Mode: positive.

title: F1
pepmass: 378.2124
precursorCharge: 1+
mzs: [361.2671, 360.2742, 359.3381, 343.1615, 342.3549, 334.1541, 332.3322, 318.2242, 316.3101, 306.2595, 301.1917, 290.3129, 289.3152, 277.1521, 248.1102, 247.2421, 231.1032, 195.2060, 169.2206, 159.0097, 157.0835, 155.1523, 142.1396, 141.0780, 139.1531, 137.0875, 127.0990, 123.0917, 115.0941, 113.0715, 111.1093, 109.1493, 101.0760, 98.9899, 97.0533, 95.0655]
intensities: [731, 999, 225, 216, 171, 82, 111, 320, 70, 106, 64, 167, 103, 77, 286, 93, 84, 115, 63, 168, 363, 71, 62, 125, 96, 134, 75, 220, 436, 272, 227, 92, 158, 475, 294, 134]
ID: Low-mass fragments fit 123.0917 C7H11N2+, 113.0715 C5H9N2O+. Retention 1118 s.

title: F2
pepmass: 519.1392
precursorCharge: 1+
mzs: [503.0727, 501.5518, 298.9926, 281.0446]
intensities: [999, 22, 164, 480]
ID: Reads as siloxane background ion. This scan alone may not settle the call. Confidence 0.93. Retention 1121 s.

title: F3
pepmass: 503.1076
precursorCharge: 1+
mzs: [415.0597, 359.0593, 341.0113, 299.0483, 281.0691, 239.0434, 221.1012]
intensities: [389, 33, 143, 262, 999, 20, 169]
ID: Reads as siloxane background ion. This scan alone may not settle the call. Confidence 0.93. Retention 1121 s.

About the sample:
Mass spectrometer: LTQ Velos ETD
This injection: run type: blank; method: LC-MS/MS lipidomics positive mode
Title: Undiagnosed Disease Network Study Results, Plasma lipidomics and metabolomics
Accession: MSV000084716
